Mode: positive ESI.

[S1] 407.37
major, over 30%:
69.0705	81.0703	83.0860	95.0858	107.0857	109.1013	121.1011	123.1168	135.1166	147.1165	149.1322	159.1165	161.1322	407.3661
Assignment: By mass alone: 161.1322 C12H17+, 159.1165 C12H15+, 149.1322 C11H17+, 147.1165 C11H15+, 135.1166 C10H15+, 123.1168 C9H15+, 109.1013 C8H13+, 107.0857 C8H11+, 95.0858 C7H11+. Observed at 58.7 min.

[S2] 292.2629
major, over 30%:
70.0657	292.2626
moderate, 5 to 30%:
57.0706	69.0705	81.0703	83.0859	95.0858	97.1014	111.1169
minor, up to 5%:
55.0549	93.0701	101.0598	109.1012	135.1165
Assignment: By mass alone: 135.1165 C10H15+, 111.1169 C8H15+, 109.1012 C8H13+, 97.1014 C7H13+, 95.0858 C7H11+, 93.0701 C7H9+. Observed at 58.7 min.

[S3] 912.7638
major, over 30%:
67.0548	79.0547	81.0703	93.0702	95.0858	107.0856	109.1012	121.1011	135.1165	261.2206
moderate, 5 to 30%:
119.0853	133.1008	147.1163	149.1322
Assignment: By mass alone: 149.1322 C11H17+, 147.1163 C11H15+, 135.1165 C10H15+, 133.1008 C10H13+, 119.0853 C9H11+, 109.1012 C8H13+, 107.0856 C8H11+, 95.0858 C7H11+, 93.0702 C7H9+. Observed at 58.7 min.

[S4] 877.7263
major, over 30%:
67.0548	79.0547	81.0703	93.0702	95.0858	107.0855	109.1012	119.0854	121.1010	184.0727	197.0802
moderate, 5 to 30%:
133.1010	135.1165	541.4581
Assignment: By mass alone: 135.1165 C10H15+, 133.1010 C10H13+, 119.0854 C9H11+, 109.1012 C8H13+, 107.0855 C8H11+, 95.0858 C7H11+, 93.0702 C7H9+. Observed at 58.7 min.

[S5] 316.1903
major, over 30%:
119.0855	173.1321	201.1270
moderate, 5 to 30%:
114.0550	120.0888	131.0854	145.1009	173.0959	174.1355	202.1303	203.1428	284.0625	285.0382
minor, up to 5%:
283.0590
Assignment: By mass alone: 173.1321 C13H17+, 145.1009 C11H13+, 131.0854 C10H11+, 119.0855 C9H11+, 114.0550 C5H8NO2+. Observed at 58.7 min.

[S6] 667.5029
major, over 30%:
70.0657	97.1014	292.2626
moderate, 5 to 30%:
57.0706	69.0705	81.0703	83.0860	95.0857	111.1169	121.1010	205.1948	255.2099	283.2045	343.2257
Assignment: By mass alone: 111.1169 C8H15+, 97.1014 C7H13+, 95.0857 C7H11+. Observed at 58.7 min.

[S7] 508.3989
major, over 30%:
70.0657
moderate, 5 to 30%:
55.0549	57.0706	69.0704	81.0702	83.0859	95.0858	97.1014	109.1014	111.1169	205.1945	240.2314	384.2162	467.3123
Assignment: By mass alone: 111.1169 C8H15+, 109.1014 C8H13+, 97.1014 C7H13+, 95.0858 C7H11+, 81.0702 C6H9+. Observed at 58.7 min.

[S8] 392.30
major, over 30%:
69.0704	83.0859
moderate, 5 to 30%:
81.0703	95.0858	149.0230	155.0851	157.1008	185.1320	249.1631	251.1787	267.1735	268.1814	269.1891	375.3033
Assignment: By mass alone: 157.1008 C12H13+, 155.0851 C12H11+, 95.0858 C7H11+. Observed at 58.7 min.

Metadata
Source: Aspergillus wentii
MS platform: Q Exactive
Project: FAC-MS A terreus
